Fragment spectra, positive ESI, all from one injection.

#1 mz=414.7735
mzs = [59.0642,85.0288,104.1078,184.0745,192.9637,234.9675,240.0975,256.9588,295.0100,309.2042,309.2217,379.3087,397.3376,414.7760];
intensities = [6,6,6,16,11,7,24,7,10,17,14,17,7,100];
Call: Small ions: 104.1078 C5H14NO+, 85.0288 C4H5O2+. Possible markers: 104.1078 (choline). Eluted at 2.0 min.

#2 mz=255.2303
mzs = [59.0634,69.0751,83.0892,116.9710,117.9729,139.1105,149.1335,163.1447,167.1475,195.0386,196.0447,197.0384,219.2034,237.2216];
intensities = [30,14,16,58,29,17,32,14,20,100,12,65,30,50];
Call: Neutral losses: H2O to 237.2216. Eluted at 2.2 min.

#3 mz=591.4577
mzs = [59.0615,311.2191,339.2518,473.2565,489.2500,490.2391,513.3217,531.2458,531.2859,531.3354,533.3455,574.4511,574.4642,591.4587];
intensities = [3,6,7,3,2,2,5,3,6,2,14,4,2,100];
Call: Best ion formula, uncertain: C34H64NaO6+. This ion alone may not settle the call. Eluted at 2.4 min.

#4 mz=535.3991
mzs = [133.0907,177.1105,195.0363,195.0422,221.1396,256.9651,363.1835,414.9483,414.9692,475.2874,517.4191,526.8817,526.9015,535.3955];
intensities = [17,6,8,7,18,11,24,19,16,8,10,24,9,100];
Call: No confident match or formula. Eluted at 2.9 min.

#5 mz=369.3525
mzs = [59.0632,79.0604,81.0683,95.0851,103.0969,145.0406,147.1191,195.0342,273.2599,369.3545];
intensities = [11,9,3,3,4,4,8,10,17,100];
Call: Small ions: 103.0969 C3H11N4+, 95.0851 C7H11+. Eluted at 3.0 min.

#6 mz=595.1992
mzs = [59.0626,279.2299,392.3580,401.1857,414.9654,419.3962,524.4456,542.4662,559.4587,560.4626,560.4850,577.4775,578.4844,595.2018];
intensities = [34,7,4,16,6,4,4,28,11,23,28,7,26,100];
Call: Best ion formula, uncertain: C26H36NaO14+. Eluted at 3.1 min.

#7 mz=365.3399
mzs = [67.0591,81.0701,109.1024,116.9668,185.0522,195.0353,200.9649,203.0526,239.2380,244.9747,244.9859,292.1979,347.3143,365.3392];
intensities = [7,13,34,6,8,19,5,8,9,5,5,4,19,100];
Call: Small ions: 109.1024 C8H13+, 81.0701 C6H9+. Eluted at 3.7 min.

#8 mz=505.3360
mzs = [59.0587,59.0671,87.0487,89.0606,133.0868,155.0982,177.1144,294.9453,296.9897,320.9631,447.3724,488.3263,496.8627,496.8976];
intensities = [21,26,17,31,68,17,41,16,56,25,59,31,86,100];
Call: Small ions: 133.0868 C6H13O3+, 89.0606 C4H9O2+. Possible markers: 133.0868 (polyethylene glycol unit), 89.0606 (polyethylene glycol unit). Eluted at 3.8 min.

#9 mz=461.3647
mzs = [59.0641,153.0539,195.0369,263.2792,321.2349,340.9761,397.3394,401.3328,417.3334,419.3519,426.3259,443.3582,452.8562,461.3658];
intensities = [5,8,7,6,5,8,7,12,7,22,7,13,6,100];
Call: Best ion formula, uncertain: C29H49O4+. This scan alone may not settle the call. Eluted at 4.0 min.

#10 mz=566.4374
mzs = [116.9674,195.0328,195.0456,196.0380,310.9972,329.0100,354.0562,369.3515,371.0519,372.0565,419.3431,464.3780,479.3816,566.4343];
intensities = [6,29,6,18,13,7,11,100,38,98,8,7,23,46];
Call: Best ion formula, uncertain: C33H60NO6+. This scan alone may not settle the call. Eluted at 4.3 min.

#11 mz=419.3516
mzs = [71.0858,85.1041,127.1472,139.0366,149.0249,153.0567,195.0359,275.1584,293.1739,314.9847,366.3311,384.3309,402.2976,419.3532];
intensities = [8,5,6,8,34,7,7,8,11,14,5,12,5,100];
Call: C27H47O3+; most likely C27H46O3 as [M+H]+. No structure assigned. Eluted at 4.4 min.

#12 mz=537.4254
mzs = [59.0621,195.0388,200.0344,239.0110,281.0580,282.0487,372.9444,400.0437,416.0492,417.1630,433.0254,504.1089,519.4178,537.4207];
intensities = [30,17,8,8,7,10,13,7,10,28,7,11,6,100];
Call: Neutral losses: H2O to 519.4178. Eluted at 4.5 min.

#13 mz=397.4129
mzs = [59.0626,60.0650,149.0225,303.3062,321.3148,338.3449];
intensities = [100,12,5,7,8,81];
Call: C25H53N2O+; most likely C25H53N2O as [M]+. No structure assigned. Eluted at 4.6 min.

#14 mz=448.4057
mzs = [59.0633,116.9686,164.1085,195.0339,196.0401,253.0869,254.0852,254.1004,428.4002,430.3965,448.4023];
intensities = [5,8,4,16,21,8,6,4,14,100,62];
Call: Neutral losses: H2O to 430.3965, HF to 428.4002. Eluted at 5.1 min.

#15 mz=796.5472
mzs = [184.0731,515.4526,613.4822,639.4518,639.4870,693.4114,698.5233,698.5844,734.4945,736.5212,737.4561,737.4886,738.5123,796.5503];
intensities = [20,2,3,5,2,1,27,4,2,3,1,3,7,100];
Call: Best ion formula, uncertain: C44H79NO9P+. Eluted at 5.2 min.

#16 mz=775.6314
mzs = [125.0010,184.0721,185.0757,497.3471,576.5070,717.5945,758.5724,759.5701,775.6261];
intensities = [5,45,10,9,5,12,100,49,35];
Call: Best ion formula, uncertain: C43H88N2O7P+. Much of the strong signal is not assigned to this ion. Eluted at 6.3 min.

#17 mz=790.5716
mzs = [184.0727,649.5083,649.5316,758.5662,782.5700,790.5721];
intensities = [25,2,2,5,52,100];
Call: Best ion formula, uncertain: C46H81NO7P+. Eluted at 6.3 min.

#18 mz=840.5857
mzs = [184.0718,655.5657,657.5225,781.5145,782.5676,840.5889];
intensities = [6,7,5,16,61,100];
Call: Probably PC O-40:7, C48H84NO7P, as [M+Na]+. Eluted at 6.7 min.
Annotated peaks: 781.5145: C45H75NaO7P+ loss of C3H9N | 782.5676: C48H79O6P+• | 840.5889: C48H84NNaO7P+ precursor

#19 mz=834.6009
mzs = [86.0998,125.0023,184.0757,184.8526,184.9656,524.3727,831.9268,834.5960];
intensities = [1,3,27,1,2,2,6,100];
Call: Probably PC 40:6, C48H84NO8P, as [M+H]+. Eluted at 6.8 min.
Annotated peaks: 184.0757: C12H10NO+ | 834.5960: C48H85NO8P+ precursor

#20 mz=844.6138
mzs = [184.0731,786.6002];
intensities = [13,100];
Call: Best ion formula, uncertain: C48H88NNaO7P+. This ion alone may not settle the call. Much of the strong signal is not assigned to this ion. Eluted at 7.1 min.

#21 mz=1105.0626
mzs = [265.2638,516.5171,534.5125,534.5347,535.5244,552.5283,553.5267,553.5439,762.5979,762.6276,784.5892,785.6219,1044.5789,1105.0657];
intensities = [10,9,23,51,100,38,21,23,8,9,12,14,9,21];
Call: Best ion formula, uncertain: C70H139N2O6+. The selected precursor is its M+1 isotope peak. Eluted at 7.3 min.

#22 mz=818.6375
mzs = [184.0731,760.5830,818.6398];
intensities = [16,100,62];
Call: Composition C47H90NNaO6P+; not identified further. This ion alone may not settle the call. Much of the strong signal is not assigned to this ion. Eluted at 7.7 min.

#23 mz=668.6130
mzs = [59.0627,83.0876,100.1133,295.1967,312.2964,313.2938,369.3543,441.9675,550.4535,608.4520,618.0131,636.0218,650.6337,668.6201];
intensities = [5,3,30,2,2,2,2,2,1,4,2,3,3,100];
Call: Best ion formula, uncertain: C41H82NO5+. This scan alone may not settle the call. Eluted at 8.0 min.

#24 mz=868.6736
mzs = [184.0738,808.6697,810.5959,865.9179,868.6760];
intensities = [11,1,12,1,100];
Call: Tentatively the lipid PC 40:0 (C48H96NO8P, [M+Na]+). Eluted at 8.1 min.
Annotated peaks: 810.5959: C44H86NNaO8P+ loss of C4H10 | 868.6760: C48H96NNaO8P+ precursor

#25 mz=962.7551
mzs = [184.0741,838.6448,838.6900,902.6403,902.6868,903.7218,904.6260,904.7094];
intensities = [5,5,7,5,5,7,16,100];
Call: Best ion formula, uncertain: C57H105NO8P+. This ion alone may not settle the call. Eluted at 8.3 min.

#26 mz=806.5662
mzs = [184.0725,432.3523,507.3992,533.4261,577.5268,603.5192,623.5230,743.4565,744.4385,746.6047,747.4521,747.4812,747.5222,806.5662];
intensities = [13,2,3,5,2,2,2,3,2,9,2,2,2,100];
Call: C46H81NO8P+; most likely C46H80NO8P as [M+H]+. No structure assigned. Eluted at 8.7 min.
Annotated peaks: 184.0725: C5H15NO4P+ | 507.3992: C31H56O3P+ | 577.5268: C40H67NO+• | 747.5222: C43H74NO7P+• | 806.5662: C46H81NO8P+ precursor

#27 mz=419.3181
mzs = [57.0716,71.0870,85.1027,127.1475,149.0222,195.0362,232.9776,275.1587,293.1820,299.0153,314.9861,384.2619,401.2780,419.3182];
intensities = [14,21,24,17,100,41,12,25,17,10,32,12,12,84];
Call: Best ion formula, uncertain: C26H43O4+. This scan alone may not settle the call. Eluted at 8.8 min.

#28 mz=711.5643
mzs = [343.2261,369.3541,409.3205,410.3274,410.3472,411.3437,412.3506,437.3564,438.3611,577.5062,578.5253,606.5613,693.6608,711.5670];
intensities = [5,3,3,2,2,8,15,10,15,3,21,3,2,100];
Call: Best ion formula, uncertain: C47H76NaO3+. This ion alone may not settle the call. Eluted at 9.3 min.

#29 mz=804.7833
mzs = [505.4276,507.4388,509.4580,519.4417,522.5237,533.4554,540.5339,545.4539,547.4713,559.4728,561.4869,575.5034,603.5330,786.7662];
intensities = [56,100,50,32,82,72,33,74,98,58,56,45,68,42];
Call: Best ion formula, uncertain: C52H102NO4+. Eluted at 9.9 min.

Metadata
Organism: Homo sapiens
Material: blood plasma
Method: QTOF positive mode
Treatment: electroconvulsive therapy
Clinical group: treatment-resistant depression
Time: about 3 weeks, before tenth ECT
Study: Metabolomics Workbench ST000775 - GNPS - Michigan Biomarkers for Refractory Depression (Bluebird) metabolomics pilot study
Keywords: Metabolomics Workbench, ST000775, MS analysis
MassIVE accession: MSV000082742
